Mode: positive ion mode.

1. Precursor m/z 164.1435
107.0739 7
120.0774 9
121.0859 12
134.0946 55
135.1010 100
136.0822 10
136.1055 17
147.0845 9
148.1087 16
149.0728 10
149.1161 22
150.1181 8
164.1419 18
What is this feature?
Ion formula C11H18N+; adduct and structure open. This scan alone may not settle the call. Some main peaks are unassigned, so the spectrum may be mixed. tR 11.1 min.

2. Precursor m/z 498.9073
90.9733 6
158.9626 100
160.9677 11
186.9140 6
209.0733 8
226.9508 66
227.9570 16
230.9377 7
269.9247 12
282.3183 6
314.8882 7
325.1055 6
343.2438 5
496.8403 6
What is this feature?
Likely inorganic or metal-containing ion. This scan alone may not settle the call. tR 10.1 min.

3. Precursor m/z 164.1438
93.0727 11
106.0650 9 C7H8N+ loss of C4H10
107.0741 12
118.0674 10
120.0778 9
121.0924 7
132.0749 9
134.0988 46
135.1046 100
136.1088 25
148.1122 28 C10H14N+ loss of CH4
149.1209 26
150.1222 7
164.1439 10 C11H18N+ precursor
Best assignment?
Ion C11H18N+, likely [M+H]+ of C11H17N; structure open. Class: Pyridines and derivatives. This scan alone may not settle the call. tR 12.7 min.

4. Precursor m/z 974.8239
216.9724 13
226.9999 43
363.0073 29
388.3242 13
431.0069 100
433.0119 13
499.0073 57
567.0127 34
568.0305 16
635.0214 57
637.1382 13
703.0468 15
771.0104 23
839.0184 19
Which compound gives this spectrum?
Tentative composition C63H108NO6+. This scan alone may not settle the call. Some main peaks are unassigned, so the spectrum may be mixed. tR 10.7 min.

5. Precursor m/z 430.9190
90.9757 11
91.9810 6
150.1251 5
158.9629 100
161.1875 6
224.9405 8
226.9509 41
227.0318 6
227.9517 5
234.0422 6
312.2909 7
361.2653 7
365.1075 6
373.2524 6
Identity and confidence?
Likely inorganic or metal-containing ion. tR 11.5 min.

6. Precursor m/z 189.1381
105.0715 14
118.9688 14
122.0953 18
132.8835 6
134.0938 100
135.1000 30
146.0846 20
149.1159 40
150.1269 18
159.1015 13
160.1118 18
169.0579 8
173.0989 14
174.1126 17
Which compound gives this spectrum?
Tentative composition C12H17N2+. This scan alone may not settle the call. Some main peaks are unassigned, so the spectrum may be mixed. tR 10.6 min.

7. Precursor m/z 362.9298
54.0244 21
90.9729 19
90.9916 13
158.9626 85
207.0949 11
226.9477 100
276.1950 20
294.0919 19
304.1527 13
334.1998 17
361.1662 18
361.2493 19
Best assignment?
Likely inorganic or metal-containing ion. tR 10.2 min.

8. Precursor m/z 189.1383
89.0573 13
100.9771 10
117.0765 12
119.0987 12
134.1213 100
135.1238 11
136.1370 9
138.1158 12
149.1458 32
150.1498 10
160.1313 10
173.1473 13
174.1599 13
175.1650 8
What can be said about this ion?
Ion formula C12H17N2+; adduct and structure open. This scan alone may not settle the call. Some main peaks are unassigned, so the spectrum may be mixed. tR 12.0 min.

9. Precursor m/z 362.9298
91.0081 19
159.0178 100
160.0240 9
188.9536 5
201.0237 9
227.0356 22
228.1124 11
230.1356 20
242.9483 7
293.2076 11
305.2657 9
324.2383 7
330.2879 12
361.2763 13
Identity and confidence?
Likely inorganic or metal-containing ion. This scan alone may not settle the call. tR 11.3 min.

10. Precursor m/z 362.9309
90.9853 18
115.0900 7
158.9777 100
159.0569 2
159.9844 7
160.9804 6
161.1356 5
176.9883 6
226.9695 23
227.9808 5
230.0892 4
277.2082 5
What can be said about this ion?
Likely inorganic or metal-containing ion. This scan alone may not settle the call. tR 13.2 min.

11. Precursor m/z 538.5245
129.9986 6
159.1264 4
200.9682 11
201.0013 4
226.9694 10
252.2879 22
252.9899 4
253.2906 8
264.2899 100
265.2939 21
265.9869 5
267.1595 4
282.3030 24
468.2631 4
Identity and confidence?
Tentative composition C34H68NO3+. This scan alone may not settle the call. Some main peaks are unassigned, so the spectrum may be mixed. tR 11.3 min.

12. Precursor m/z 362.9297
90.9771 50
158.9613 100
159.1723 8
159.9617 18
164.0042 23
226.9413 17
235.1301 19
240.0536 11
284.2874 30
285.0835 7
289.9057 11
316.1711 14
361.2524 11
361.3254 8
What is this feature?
Likely inorganic or metal-containing ion. This scan alone may not settle the call. tR 9.7 min.

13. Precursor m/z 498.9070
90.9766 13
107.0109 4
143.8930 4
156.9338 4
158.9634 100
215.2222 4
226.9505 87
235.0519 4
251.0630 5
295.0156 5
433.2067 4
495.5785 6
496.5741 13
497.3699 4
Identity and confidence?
Likely inorganic or metal-containing ion. tR 11.1 min.

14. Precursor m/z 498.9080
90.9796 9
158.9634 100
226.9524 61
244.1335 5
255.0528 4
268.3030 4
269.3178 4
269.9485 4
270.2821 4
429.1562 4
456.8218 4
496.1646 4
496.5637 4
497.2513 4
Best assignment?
Likely inorganic or metal-containing ion. tR 10.1 min.

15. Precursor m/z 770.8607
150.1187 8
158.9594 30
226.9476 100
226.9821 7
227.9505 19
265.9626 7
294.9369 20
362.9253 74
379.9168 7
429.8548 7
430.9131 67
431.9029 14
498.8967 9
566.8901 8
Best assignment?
Reads as salt cluster ion (C11H7O18F6Na10+). This scan alone may not settle the call. tR 10.7 min.

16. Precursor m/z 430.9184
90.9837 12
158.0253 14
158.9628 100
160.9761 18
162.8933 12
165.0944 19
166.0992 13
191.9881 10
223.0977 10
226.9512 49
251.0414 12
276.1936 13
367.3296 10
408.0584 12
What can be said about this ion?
Likely inorganic or metal-containing ion. This scan alone may not settle the call. tR 10.4 min.

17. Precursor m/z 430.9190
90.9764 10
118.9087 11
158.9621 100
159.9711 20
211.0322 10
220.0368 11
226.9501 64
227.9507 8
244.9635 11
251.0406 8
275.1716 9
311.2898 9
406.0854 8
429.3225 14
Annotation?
Likely inorganic or metal-containing ion. tR 9.8 min.

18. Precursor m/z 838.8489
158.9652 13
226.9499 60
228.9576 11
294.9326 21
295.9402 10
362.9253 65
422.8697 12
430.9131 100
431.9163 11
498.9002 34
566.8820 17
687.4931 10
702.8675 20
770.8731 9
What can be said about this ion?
Reads as salt cluster ion (C12H12O24Na13+). This scan alone may not settle the call. tR 11.2 min.

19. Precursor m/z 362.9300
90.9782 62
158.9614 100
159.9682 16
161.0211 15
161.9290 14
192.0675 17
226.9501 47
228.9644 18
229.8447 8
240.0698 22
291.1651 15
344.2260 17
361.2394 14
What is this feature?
Likely inorganic or metal-containing ion. tR 10.8 min.

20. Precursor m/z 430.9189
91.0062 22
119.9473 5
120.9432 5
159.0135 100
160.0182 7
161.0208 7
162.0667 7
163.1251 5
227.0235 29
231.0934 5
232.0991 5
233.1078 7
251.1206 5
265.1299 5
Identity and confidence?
Reads as salt cluster ion (C6H6O12Na7+). This scan alone may not settle the call. tR 12.0 min.

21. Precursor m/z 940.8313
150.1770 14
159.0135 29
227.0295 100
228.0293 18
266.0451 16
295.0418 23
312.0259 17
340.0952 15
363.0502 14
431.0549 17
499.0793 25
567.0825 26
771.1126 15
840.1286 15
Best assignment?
Tentative composition C60H110NO6+. Some main peaks are unassigned, so the spectrum may be mixed. tR 11.7 min.

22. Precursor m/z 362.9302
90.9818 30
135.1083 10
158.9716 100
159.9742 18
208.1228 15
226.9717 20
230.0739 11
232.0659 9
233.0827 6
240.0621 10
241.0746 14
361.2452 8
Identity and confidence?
Likely inorganic or metal-containing ion. This scan alone may not settle the call. tR 12.4 min.

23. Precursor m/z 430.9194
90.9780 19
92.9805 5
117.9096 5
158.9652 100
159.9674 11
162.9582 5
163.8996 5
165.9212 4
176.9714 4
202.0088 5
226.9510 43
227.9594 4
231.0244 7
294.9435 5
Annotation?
Likely inorganic or metal-containing ion. tR 12.6 min.

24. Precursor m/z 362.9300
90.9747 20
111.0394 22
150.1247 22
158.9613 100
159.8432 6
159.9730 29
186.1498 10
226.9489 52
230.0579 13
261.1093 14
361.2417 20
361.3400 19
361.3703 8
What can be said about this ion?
Likely inorganic or metal-containing ion. tR 10.8 min.

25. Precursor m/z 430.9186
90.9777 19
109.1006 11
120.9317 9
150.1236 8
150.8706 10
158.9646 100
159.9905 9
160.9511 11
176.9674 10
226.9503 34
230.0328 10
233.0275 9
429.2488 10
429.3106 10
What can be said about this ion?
Likely inorganic or metal-containing ion. This scan alone may not settle the call. tR 10.4 min.

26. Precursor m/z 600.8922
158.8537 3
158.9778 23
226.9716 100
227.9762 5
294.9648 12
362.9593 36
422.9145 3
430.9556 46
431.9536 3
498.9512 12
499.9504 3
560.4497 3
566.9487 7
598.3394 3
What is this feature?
Likely inorganic or metal-containing ion. This scan alone may not settle the call. tR 13.2 min.

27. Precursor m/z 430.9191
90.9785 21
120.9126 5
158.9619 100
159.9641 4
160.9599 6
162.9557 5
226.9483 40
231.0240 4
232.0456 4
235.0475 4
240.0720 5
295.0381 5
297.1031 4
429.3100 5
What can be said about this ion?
Likely inorganic or metal-containing ion. tR 11.6 min.

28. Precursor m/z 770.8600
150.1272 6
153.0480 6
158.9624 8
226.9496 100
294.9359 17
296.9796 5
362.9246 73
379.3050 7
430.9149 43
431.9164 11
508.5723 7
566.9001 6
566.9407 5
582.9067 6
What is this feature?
Reads as salt cluster ion (C11H7O18F6Na10+). This scan alone may not settle the call. tR 11.2 min.

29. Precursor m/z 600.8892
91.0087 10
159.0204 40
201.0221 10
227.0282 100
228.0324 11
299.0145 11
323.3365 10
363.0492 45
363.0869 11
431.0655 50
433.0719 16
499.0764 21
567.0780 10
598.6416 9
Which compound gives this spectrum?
Likely inorganic or metal-containing ion. This scan alone may not settle the call. tR 11.7 min.

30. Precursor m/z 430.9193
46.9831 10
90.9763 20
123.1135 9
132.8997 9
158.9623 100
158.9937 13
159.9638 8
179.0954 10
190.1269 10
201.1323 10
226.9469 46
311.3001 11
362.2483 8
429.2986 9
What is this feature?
Likely inorganic or metal-containing ion. tR 9.9 min.

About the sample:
Organism listed for the study: Scleractinia
Instrument: maXis
Preparation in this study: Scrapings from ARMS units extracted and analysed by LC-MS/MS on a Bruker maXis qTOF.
Method: maXis qTOF LC-MS
Material: ARMS unit scrapings
Setting: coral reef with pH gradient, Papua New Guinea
Study: Papua New Guinea pH gradient ARMS
Tags: marine, coral, ARMS
